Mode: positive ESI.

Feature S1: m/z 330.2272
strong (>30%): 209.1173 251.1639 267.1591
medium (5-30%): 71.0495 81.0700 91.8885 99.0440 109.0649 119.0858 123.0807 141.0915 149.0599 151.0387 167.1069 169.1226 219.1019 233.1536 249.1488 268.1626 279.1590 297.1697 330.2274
Likely formula C17H28O5 ([M+NH4]+, ion C17H32NO5+). Estimated probability 0.81. It comes off at 178 s.
Structure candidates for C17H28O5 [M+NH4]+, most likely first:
- Arteether, CCOC1OC2OC3(C)CCC4C(C)CCC(C1C)C24OO3 0.22
- something else 0.78
Peaks:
- 71.0495: C4H7O+
- 81.0700: C6H9+
- 99.0440: C5H7O2+
- 109.0649: C7H9O+
- 119.0858: C9H11+
- 123.0807: C8H11O+
- 141.0915: C8H13O2+
- 149.0599: C9H9O2+
- 151.0387: C8H7O3+
- 167.1069: C10H15O2+
- 169.1226: C10H17O2+
- 233.1536: C15H21O2+
- 249.1488: C15H21O3+
- 251.1639: C15H23O3+
- 267.1591: C15H23O4+
- 330.2274: C17H32NO5+ (precursor)

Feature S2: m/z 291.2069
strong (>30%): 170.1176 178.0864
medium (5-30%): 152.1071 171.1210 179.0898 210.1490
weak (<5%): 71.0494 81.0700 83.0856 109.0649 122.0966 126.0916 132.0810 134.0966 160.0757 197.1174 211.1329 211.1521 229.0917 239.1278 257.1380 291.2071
Ion formula probably C17H27N2O2+. A better scan would help confirm this. Estimated probability 0.79. It comes off at 181 s.
Peaks:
- 109.0649: C7H9O+
- 152.1071: C9H14NO+
- 170.1176: C9H16NO2+
- 178.0864: C10H12NO2+
- 210.1490: C12H20NO2+
- 291.2071: C17H27N2O2+ (precursor)

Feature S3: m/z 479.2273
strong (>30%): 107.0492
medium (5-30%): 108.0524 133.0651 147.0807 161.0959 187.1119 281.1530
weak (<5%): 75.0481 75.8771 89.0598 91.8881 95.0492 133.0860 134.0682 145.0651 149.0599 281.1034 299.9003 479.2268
Tentatively OCC1OC(OC(CCc2ccc(O)cc2)CC(O)CCc2ccc(O)cc2)C(O)C(O)C1O or a related isomer (C25H34O9, [M+H]+). Estimated probability 0.60. It comes off at 184 s.
Structure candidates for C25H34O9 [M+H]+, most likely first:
- OCC1OC(OC(CCc2ccc(O)cc2)CC(O)CCc2ccc(O)cc2)C(O)C(O)C1O 0.60
- OCC1OC(OC(CCCCc2ccc(O)c(O)c2)CCc2ccc(O)cc2)C(O)C(O)C1O 0.05
- something else 0.35
Peaks:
- 107.0492: C7H7O+
- 133.0651: C9H9O+
- 147.0807: C10H11O+
- 149.0599: C9H9O2+
- 161.0959: C11H13O+
- 187.1119: C13H15O+
- 281.1530: C19H21O2+
- 479.2268: C25H35O9+ (precursor)

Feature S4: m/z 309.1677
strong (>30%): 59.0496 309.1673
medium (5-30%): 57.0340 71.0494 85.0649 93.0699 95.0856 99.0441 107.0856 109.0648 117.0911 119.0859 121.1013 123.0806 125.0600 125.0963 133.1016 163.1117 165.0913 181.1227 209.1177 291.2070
Ion formula probably C15H26NaO5+. May be an in-source fragment. Estimated probability 0.60. It comes off at 189 s.
Peaks:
- 57.0340: C3H5O+
- 59.0496: C3H7O+
- 71.0494: C4H7O+
- 85.0649: C5H9O+
- 93.0699: C7H9+
- 95.0856: C7H11+
- 99.0441: C5H7O2+
- 107.0856: C8H11+
- 109.0648: C7H9O+
- 117.0911: C6H13O2+
- 119.0859: C9H11+
- 121.1013: C9H13+
- 123.0806: C8H11O+
- 125.0600: C7H9O2+
- 125.0963: C8H13O+
- 133.1016: C10H13+
- 163.1117: C11H15O+
- 165.0913: C10H13O2+
- 181.1227: C11H17O2+
- 209.1177: C12H17O3+
- 309.1673: C15H26NaO5+ (precursor)

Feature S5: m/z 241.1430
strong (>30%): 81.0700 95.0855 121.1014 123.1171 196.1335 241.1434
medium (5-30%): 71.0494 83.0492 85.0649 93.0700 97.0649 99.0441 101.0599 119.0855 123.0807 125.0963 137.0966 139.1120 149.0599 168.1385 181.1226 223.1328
Ion formula probably C13H21O4+. Estimated probability 0.87. It comes off at 192 s.
Structure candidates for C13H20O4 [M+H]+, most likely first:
- bis(prop-2-enyl) heptanedioate, C=CCOC(=O)CCCCCC(=O)OCC=C 0.04
- C#CCOC(=O)CCCCCCCCC(=O)O (in silico) 0.03
- 9-acetyloxynona-2,7-dienyl acetate, CC(=O)OCC=CCCCC=CCOC(C)=O 0.03
- something else 0.90
Peaks:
- 71.0494: C4H7O+
- 81.0700: C6H9+
- 83.0492: C5H7O+
- 85.0649: C5H9O+
- 93.0700: C7H9+
- 95.0855: C7H11+
- 97.0649: C6H9O+
- 99.0441: C5H7O2+
- 101.0599: C5H9O2+
- 119.0855: C9H11+
- 121.1014: C9H13+
- 123.0807: C8H11O+
- 123.1171: C9H15+
- 125.0963: C8H13O+
- 137.0966: C9H13O+
- 139.1120: C9H15O+
- 181.1226: C11H17O2+
- 223.1328: C13H19O3+
- 241.1434: C13H21O4+ (precursor)

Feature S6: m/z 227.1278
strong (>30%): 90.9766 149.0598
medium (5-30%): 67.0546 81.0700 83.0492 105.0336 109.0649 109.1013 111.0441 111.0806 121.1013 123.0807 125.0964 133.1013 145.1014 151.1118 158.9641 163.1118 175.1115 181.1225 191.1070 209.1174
Likely formula C12H18O4 ([M+H]+, ion C12H19O4+). Estimated probability 0.93. It comes off at 197 s.
Structure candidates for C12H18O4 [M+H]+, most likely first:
- Senkyunolide N, CCCCC1OC(=O)C2=C1CCC(O)C2O 0.14
- something else 0.86
Peaks:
- 67.0546: C5H7+
- 81.0700: C6H9+
- 83.0492: C5H7O+
- 105.0336: C7H5O+
- 109.0649: C7H9O+
- 109.1013: C8H13+
- 111.0441: C6H7O2+
- 111.0806: C7H11O+
- 121.1013: C9H13+
- 123.0807: C8H11O+
- 125.0964: C8H13O+
- 133.1013: C10H13+
- 145.1014: C11H13+
- 149.0598: C9H9O2+
- 151.1118: C10H15O+
- 163.1118: C11H15O+
- 181.1225: C11H17O2+
- 191.1070: C12H15O2+
- 209.1174: C12H17O3+

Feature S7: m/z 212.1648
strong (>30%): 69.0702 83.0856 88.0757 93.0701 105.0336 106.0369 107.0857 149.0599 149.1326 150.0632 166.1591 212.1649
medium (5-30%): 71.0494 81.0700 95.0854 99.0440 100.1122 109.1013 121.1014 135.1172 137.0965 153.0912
Composition C12H22NO2+; not identified further. Estimated probability 0.99. It comes off at 212 s.
Peaks:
- 69.0702: C5H9+
- 71.0494: C4H7O+
- 81.0700: C6H9+
- 83.0856: C6H11+
- 88.0757: C4H10NO+
- 93.0701: C7H9+
- 95.0854: C7H11+
- 99.0440: C5H7O2+
- 100.1122: C6H14N+
- 105.0336: C7H5O+
- 107.0857: C8H11+
- 109.1013: C8H13+
- 121.1014: C9H13+
- 135.1172: C10H15+
- 137.0965: C9H13O+
- 149.1326: C11H17+
- 153.0912: C9H13O2+
- 166.1591: C11H20N+
- 212.1649: C12H22NO2+ (precursor)

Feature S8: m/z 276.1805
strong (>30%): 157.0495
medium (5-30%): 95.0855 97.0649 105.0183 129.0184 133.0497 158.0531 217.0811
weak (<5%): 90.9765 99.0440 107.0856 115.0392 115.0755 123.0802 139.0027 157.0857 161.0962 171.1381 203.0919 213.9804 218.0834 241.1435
Ion formula probably C13H26NO5+. The call may need more than this one scan. Some main peaks are unassigned, so the spectrum may be mixed. It comes off at 217 s.

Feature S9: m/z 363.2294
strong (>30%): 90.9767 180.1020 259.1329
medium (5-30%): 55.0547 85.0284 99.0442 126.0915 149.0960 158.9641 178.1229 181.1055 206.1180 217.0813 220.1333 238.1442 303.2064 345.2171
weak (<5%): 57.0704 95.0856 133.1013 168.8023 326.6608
Fragments with one fitting formula: 149.0960 C10H13O+, 126.0915 C7H12NO+, 99.0442 C5H7O2+, 85.0284 C4H5O2+, 55.0547 C4H7+. It comes off at 218 s.

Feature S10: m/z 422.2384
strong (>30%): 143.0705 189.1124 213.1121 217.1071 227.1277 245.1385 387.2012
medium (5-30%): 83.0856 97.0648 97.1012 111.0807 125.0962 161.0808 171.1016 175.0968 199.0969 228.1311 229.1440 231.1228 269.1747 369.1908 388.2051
Ion formula probably C19H36NO9+. It comes off at 219 s.
Peaks:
- 83.0856: C6H11+
- 97.0648: C6H9O+
- 97.1012: C7H13+
- 111.0807: C7H11O+
- 125.0962: C8H13O+
- 143.0705: C7H11O3+
- 161.0808: C7H13O4+
- 171.1016: C9H15O3+
- 175.0968: C8H15O4+
- 189.1124: C9H17O4+
- 199.0969: C10H15O4+
- 213.1121: C11H17O4+
- 217.1071: C10H17O5+
- 227.1277: C12H19O4+
- 229.1440: C12H21O4+
- 231.1228: C11H19O5+
- 245.1385: C12H21O5+
- 269.1747: C15H25O4+
- 369.1908: C19H29O7+
- 387.2012: C19H31O8+

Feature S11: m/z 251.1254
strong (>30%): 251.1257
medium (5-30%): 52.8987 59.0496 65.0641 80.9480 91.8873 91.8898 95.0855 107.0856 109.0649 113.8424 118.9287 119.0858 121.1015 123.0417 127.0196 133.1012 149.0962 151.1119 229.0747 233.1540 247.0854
Composition C12H20NaO4+; not identified further. Another ion of the same compound would help confirm this. It comes off at 220 s.

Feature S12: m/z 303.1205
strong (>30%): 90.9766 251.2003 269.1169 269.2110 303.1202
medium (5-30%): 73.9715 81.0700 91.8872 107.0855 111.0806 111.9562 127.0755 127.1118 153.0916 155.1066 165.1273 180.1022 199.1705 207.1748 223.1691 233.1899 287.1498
Fragments with one fitting formula: 165.1273 C11H17O+, 155.1066 C9H15O2+, 153.0916 C9H13O2+, 127.1118 C8H15O+, 127.0755 C7H11O2+, 111.0806 C7H11O+, 107.0855 C8H11+, 81.0700 C6H9+. It comes off at 222 s.

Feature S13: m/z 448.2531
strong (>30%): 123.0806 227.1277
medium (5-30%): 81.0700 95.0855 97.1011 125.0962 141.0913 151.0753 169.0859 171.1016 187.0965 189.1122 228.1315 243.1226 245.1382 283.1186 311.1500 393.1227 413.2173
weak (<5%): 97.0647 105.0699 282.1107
Ion formula probably C21H38NO9+. It comes off at 231 s.
Peaks:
- 81.0700: C6H9+
- 95.0855: C7H11+
- 97.1011: C7H13+
- 123.0806: C8H11O+
- 125.0962: C8H13O+
- 141.0913: C8H13O2+
- 151.0753: C9H11O2+
- 169.0859: C9H13O3+
- 171.1016: C9H15O3+
- 187.0965: C9H15O4+
- 189.1122: C9H17O4+
- 227.1277: C12H19O4+
- 243.1226: C12H19O5+
- 245.1382: C12H21O5+
- 413.2173: C21H33O8+

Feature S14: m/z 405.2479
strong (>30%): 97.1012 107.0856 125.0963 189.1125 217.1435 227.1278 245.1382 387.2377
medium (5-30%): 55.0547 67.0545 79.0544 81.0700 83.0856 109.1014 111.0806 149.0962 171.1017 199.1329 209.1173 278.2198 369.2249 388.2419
Ion formula probably C20H37O8+. It comes off at 233 s.
Peaks:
- 55.0547: C4H7+
- 67.0545: C5H7+
- 79.0544: C6H7+
- 81.0700: C6H9+
- 83.0856: C6H11+
- 97.1012: C7H13+
- 107.0856: C8H11+
- 109.1014: C8H13+
- 111.0806: C7H11O+
- 125.0963: C8H13O+
- 149.0962: C10H13O+
- 171.1017: C9H15O3+
- 189.1125: C9H17O4+
- 199.1329: C11H19O3+
- 209.1173: C12H17O3+
- 217.1435: C11H21O4+
- 227.1278: C12H19O4+
- 245.1382: C12H21O5+
- 387.2377: C20H35O7+

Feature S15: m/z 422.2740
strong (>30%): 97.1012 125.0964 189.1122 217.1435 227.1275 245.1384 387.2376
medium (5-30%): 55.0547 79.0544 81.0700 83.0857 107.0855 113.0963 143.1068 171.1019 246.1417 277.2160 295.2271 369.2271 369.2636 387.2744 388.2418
Ion formula probably C20H40NO8+. It comes off at 234 s.
Peaks:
- 55.0547: C4H7+
- 79.0544: C6H7+
- 81.0700: C6H9+
- 83.0857: C6H11+
- 97.1012: C7H13+
- 107.0855: C8H11+
- 113.0963: C7H13O+
- 125.0964: C8H13O+
- 143.1068: C8H15O2+
- 171.1019: C9H15O3+
- 189.1122: C9H17O4+
- 217.1435: C11H21O4+
- 227.1275: C12H19O4+
- 245.1384: C12H21O5+
- 277.2160: C18H29O2+
- 295.2271: C18H31O3+
- 369.2271: C20H33O6+
- 387.2376: C20H35O7+

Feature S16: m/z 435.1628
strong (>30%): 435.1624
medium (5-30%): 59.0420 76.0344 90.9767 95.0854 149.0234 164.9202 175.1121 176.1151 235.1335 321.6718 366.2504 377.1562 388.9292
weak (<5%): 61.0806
Ion formula probably C20H28NaO9+. A better scan would help confirm this. It comes off at 239 s.

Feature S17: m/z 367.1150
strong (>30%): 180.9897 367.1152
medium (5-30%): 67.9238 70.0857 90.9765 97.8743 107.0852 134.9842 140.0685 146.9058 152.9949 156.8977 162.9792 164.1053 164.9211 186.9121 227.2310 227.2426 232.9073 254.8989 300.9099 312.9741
Fragments with one fitting formula: 107.0852 C8H11+. Candidate ion formulas, none certain: C14H24O9P+ (33% of fragment height). It comes off at 252 s.

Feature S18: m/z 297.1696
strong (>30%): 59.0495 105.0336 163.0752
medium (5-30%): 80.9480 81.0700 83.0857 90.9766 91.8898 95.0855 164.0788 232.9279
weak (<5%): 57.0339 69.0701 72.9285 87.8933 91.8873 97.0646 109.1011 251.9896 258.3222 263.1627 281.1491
Likely formula C16H24O5 ([M+H]+, ion C16H25O5+). Likely class: Benzene and substituted derivatives. Estimated probability 0.90. It comes off at 254 s.
Structure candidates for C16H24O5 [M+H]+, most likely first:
- CC(CO)OCC(C)OCC(C)OC(=O)c1ccccc1 0.30
- 2-[2-(2-hydroxypropoxy)propoxy]propyl benzoate, CC(O)COC(C)COC(C)COC(=O)c1ccccc1 0.07
- something else 0.63
Peaks:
- 57.0339: C3H5O+
- 59.0495: C3H7O+
- 81.0700: C6H9+
- 83.0857: C6H11+
- 95.0855: C7H11+
- 97.0646: C6H9O+
- 105.0336: C7H5O+
- 109.1011: C8H13+
- 163.0752: C10H11O2+

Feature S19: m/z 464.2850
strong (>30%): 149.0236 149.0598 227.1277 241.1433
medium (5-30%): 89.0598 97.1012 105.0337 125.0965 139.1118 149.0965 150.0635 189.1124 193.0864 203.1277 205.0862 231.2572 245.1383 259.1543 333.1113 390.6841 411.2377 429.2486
Ion formula probably C22H42NO9+. It comes off at 254 s.
Peaks:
- 89.0598: C4H9O2+
- 97.1012: C7H13+
- 105.0337: C7H5O+
- 125.0965: C8H13O+
- 139.1118: C9H15O+
- 149.0236: C8H5O3+
- 149.0598: C9H9O2+
- 149.0965: C10H13O+
- 189.1124: C9H17O4+
- 193.0864: C11H13O3+
- 203.1277: C10H19O4+
- 205.0862: C12H13O3+
- 227.1277: C12H19O4+
- 241.1433: C13H21O4+
- 245.1383: C12H21O5+
- 259.1543: C13H23O5+
- 411.2377: C22H35O7+
- 429.2486: C22H37O8+

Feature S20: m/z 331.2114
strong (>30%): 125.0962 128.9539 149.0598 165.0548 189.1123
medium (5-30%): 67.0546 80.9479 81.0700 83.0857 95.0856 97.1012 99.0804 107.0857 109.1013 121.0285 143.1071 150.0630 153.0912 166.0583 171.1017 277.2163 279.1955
Likely formula C17H30O6 ([M+H]+, ion C17H31O6+). Estimated probability 0.72. It comes off at 263 s.
Peaks:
- 67.0546: C5H7+
- 81.0700: C6H9+
- 83.0857: C6H11+
- 95.0856: C7H11+
- 97.1012: C7H13+
- 99.0804: C6H11O+
- 107.0857: C8H11+
- 109.1013: C8H13+
- 121.0285: C7H5O2+
- 125.0962: C8H13O+
- 143.1071: C8H15O2+
- 149.0598: C9H9O2+
- 153.0912: C9H13O2+
- 165.0548: C9H9O3+
- 171.1017: C9H15O3+
- 189.1123: C9H17O4+

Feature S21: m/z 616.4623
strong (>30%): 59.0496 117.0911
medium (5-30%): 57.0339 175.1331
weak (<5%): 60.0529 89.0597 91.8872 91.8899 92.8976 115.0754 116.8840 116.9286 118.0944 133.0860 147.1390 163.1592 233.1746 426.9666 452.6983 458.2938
Likely PPG (10), CC(O)COC(C)COC(C)COC(C)COC(C)COC(C)COC(C)COC(C)COC(C)COC(C)CO (C30H62O11, [M+NH4]+). Likely class: Organooxygen compounds. Estimated probability 0.80. It comes off at 270 s.
Structure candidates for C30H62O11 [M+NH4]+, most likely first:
- PPG (10), CC(O)COC(C)COC(C)COC(C)COC(C)COC(C)COC(C)COC(C)COC(C)COC(C)CO 0.80
- CC(O)COC(C)COC(C)COC(C)COC(C)COCC(C)OCC(C)OCC(C)OCC(C)OCC(C)O 0.06
- something else 0.14
Peaks:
- 57.0339: C3H5O+
- 59.0496: C3H7O+
- 117.0911: C6H13O2+
- 133.0860: C6H13O3+
- 175.1331: C9H19O3+
- 233.1746: C12H25O4+

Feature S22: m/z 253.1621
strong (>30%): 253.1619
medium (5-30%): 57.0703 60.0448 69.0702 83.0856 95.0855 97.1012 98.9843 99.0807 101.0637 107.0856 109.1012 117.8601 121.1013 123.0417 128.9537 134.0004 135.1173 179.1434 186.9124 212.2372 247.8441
Ion formula probably C15H25OS+. Estimated probability 0.60. It comes off at 277 s.
Peaks:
- 57.0703: C4H9+
- 69.0702: C5H9+
- 83.0856: C6H11+
- 95.0855: C7H11+
- 97.1012: C7H13+
- 99.0807: C6H11O+
- 107.0856: C8H11+
- 109.1012: C8H13+
- 121.1013: C9H13+
- 135.1173: C10H15+
- 179.1434: C12H19O+
- 253.1619: C15H25OS+ (precursor)

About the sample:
Organism: Homo sapiens
Instrument: Q Exactive
Sample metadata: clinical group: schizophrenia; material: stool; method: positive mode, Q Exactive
Title: Schizophrenia and aging study
Keywords: Metabolomics, Stool, LC/MS
